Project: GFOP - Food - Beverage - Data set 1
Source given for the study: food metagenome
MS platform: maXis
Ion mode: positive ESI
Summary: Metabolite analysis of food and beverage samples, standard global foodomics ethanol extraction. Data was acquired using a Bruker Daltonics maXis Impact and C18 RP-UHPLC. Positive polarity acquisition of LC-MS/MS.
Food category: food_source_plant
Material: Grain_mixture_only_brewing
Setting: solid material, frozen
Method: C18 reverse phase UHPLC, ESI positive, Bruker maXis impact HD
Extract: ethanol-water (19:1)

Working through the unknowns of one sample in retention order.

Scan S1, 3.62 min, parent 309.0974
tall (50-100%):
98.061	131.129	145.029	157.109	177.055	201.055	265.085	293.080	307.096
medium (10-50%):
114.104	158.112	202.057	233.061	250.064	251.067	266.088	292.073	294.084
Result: Ion formula probably C15H17O7+. Some main peaks are unassigned, so the spectrum may be mixed.

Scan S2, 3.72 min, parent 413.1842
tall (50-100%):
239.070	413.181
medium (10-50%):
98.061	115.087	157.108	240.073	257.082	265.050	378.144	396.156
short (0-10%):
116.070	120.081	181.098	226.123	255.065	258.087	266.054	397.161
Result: Ion formula probably C21H25N4O5+. Estimated probability 0.62.
Structure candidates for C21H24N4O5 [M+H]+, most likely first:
N=C(N)NCCCCNC(=O)C1c2cc(C(=O)O)ccc2OC1c1ccc(O)cc1 (in silico): 12%
something else: 88%
Peak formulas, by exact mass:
m/z 98.061 C5H8NO+
m/z 115.087 C5H11N2O+
m/z 120.081 C8H10N+
m/z 157.108 C6H13N4O+
m/z 181.098 C9H13N2O2+
m/z 226.123 C15H16NO+
m/z 239.070 C15H11O3+
m/z 257.082 C15H13O4+
m/z 265.050 C16H9O4+
m/z 396.156 C21H22N3O5+
m/z 413.181 C21H25N4O5+ (precursor)

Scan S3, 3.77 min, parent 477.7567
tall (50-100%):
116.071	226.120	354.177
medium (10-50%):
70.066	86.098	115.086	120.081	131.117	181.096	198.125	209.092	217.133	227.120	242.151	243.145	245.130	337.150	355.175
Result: Small ions: 120.081 C8H10N+, 116.071 C5H10NO2+, 70.066 C4H8N+. Often a marker: 120.081 (phenylalanine immonium), 70.066 (proline immonium); isomers are possible.

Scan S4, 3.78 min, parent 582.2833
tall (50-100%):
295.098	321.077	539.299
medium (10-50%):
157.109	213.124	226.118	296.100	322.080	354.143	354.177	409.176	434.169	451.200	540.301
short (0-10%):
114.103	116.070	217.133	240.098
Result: Small ions: 116.070 C5H10NO2+, 114.103 C5H12N3+.

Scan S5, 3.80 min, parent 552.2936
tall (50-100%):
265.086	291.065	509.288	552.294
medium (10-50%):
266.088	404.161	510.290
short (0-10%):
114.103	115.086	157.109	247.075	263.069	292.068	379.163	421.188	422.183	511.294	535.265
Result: Precursor loses HNCO to 509.288. Small ions: 157.109 C6H13N4O+, 114.103 C5H12N3+. Ranked ion formulas (unconfirmed): C28H38N7O5+, score 0.09.

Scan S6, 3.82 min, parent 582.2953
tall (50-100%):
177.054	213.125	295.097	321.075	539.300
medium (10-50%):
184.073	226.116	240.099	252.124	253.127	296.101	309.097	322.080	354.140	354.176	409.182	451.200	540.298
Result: Not annotated.

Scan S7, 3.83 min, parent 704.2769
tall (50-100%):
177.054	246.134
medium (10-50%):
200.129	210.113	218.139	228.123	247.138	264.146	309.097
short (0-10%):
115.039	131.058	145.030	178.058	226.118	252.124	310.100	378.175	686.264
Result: Ion C31H46NO17+, likely [M+H]+ of C31H45NO17; structure open. Estimated probability 0.88.
Peak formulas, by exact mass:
m/z 145.030 C9H5O2+
m/z 177.054 C10H9O3+
m/z 200.129 C10H18NO3+
m/z 210.113 C11H16NO3+
m/z 218.139 C10H20NO4+
m/z 228.123 C11H18NO4+
m/z 246.134 C11H20NO5+
m/z 264.146 C11H22NO6+
m/z 309.097 C15H17O7+
m/z 378.175 C16H28NO9+
m/z 686.264 C31H44NO16+

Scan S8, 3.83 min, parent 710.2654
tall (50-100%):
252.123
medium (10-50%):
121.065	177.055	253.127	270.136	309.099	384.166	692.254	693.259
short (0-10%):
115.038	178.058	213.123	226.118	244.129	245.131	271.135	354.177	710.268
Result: Ion C33H44NO16+, likely [M+H]+ of C33H43NO16; structure open. Estimated probability 0.78.
Peak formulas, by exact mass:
m/z 121.065 C8H9O+
m/z 177.055 C10H9O3+
m/z 252.123 C13H18NO4+
m/z 309.099 C18H15NO4+•
m/z 354.177 C14H28NO9+
m/z 384.166 C18H26NO8+
m/z 692.254 C33H42NO15+
m/z 710.268 C33H44NO16+ (precursor)

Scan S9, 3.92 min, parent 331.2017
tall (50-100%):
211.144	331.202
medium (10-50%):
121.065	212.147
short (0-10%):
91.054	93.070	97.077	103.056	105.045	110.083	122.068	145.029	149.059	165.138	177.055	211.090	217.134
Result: Ion formula probably C19H27N2O3+. Estimated probability 0.77.
Peak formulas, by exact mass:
m/z 97.077 C5H9N2+
m/z 121.065 C8H9O+
m/z 211.144 C11H19N2O2+
m/z 331.202 C19H27N2O3+ (precursor)

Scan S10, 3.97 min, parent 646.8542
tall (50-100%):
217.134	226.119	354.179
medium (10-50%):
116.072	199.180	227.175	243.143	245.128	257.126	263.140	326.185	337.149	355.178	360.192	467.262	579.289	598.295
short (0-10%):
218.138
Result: Small ions: 116.072 C5H10NO2+.

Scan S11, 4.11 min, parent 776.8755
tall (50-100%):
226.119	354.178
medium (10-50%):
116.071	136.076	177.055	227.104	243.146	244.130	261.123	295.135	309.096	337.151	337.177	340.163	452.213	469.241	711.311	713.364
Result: Small ions: 136.076 C8H10NO+, 116.071 C5H10NO2+. Often a marker: 136.076 (tyrosine immonium); isomers are possible.

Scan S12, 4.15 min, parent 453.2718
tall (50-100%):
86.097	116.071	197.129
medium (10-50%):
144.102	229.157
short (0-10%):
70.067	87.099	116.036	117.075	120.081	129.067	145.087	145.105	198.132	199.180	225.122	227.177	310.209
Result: Ion C22H37N4O6+, likely [M+H]+ of C22H36N4O6; structure open. Estimated probability 0.78.
Peak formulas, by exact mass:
m/z 86.097 C5H12N+
m/z 116.071 C5H10NO2+
m/z 129.067 C5H9N2O2+
m/z 144.102 C7H14NO2+
m/z 197.129 C10H17N2O2+
m/z 199.180 C11H23N2O+
m/z 227.177 C12H23N2O2+
m/z 229.157 C14H19N3+•

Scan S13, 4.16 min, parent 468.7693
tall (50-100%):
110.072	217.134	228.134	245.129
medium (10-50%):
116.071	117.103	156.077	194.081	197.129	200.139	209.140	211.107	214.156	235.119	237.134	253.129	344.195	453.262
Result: Small ions: 156.077 C6H10N3O2+, 117.103 C5H13N2O+, 116.071 C5H10NO2+.

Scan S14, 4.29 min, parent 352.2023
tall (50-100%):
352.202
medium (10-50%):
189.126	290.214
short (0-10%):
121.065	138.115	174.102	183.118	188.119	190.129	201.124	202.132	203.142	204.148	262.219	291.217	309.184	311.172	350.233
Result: Ion C21H26N3O2+, likely [M+H]+ of C21H25N3O2; structure open. Estimated probability 0.79.
Structure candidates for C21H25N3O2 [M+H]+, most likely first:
Cc1cnc(C)c(N2CCCC(CC=Cc3ccccc3)(C(=O)O)C2)n1: 21%
CCCCn1c(=N)n(CC(=O)c2ccc(OCC)cc2)c2ccccc21: 4%
CC(=COn1nc2ccc(C)cc2n1)c1cc(C)cc(C(C)(C)C)c1O: 3%
something else: 72%
Peak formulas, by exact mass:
m/z 121.065 C8H9O+
m/z 183.118 C14H15+
m/z 188.119 C11H14N3+
m/z 189.126 C11H15N3+•
m/z 352.202 C21H26N3O2+ (precursor)

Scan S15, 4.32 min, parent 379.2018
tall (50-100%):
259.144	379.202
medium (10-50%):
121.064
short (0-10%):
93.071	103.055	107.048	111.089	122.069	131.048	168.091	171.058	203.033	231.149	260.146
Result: Ion formula probably C23H27N2O3+. Estimated probability 0.76.
Peak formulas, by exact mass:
m/z 103.055 C8H7+
m/z 121.064 C8H9O+
m/z 231.149 C14H19N2O+
m/z 259.144 C15H19N2O2+
m/z 379.202 C23H27N2O3+ (precursor)

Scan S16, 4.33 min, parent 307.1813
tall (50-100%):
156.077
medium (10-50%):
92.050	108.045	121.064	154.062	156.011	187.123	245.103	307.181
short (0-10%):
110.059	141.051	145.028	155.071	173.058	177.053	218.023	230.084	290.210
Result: Small ions: 108.045 C6H6NO+.

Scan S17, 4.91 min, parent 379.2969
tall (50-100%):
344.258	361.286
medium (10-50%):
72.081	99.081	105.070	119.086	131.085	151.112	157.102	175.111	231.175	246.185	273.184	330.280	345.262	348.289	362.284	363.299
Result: Precursor loses H2O to 361.286. Ranked ion formulas (unconfirmed): C22H39N2O3+, score 0.85. Top candidate: [M+H]+ of C22H38N2O3. If C22H39N2O3+: fragment formulas: 361.286 C22H37N2O2+, 344.258 C22H34NO2+, 246.185 C16H24NO+, 231.175 C16H23O+, 157.102 C12H13+, 151.112 C10H15O+, 131.085 C10H11+, 119.086 C9H11+, 105.070 C8H9+, 99.081 C6H11O+, 72.081 C4H10N+.

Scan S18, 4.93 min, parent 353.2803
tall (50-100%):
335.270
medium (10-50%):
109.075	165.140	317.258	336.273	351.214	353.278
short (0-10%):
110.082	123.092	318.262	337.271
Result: Precursor loses H2O to 335.270. Ranked ion formulas (unconfirmed): C20H37N2O3+, score 0.92. Top candidate: [M+H]+ of C20H36N2O3. If C20H37N2O3+: peaks explained: 335.270 C20H35N2O2+, 317.258 C20H33N2O+, 165.140 C10H17N2+, 109.075 C6H9N2+.

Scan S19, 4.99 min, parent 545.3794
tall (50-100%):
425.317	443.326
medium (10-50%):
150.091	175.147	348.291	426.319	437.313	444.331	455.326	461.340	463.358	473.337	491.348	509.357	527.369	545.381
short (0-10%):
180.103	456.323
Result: Precursor loses H2O to 527.369, 2 H2O to 509.357, 3 H2O to 491.348. Ranked ion formulas (unconfirmed): C32H53N2O3S+, score 0.17.

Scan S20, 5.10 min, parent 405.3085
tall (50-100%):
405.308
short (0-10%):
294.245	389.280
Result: Ion formula C22H42N2NaO3+; adduct and structure open. This ion alone may not settle the call.

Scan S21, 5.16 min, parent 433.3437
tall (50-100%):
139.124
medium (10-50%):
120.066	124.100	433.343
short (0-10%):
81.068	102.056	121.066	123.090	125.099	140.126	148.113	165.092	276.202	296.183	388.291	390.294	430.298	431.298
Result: Small ions: 139.124 C8H15N2+, 120.066 C4H10NO3+, 102.056 C4H8NO2+. Ranked ion formulas (unconfirmed): C26H45N2O3+, score 0.32.

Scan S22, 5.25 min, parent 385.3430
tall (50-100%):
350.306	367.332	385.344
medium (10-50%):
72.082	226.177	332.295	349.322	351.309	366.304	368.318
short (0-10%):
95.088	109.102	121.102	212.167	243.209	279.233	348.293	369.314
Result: Precursor loses H2O to 367.332, H2O + NH3 to 350.306, 2 H2O to 349.322. Small ions: 121.102 C9H13+, 109.102 C8H13+.

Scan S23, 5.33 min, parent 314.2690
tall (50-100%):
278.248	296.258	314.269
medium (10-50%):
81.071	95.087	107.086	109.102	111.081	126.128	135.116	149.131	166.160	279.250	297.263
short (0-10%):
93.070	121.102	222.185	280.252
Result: Ion C18H36NO3+, likely [M+H]+ of C18H35NO3; structure open. Estimated probability 0.81.
Peak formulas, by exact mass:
m/z 81.071 C6H9+
m/z 93.070 C7H9+
m/z 107.086 C8H11+
m/z 111.081 C7H11O+
m/z 121.102 C9H13+
m/z 126.128 C8H16N+
m/z 135.116 C10H15+
m/z 166.160 C11H20N+
m/z 278.248 C18H32NO+
m/z 296.258 C18H34NO2+
m/z 314.269 C18H36NO3+ (precursor)

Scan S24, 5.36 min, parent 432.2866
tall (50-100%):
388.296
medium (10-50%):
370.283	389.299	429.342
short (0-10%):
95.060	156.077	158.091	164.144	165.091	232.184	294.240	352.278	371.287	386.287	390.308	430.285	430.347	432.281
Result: Ion formula probably C24H38N3O4+. Estimated probability 0.56.
Peak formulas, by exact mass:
m/z 95.060 C5H7N2+
m/z 156.077 C6H10N3O2+
m/z 164.144 C11H18N+
m/z 165.091 C10H13O2+
m/z 294.240 C13H32N3O4+
m/z 388.296 C23H38N3O2+

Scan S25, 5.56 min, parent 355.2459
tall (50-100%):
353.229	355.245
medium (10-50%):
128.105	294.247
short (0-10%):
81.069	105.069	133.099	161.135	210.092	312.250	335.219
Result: Ion formula probably C18H36NaO5+. This ion alone may not settle the call.
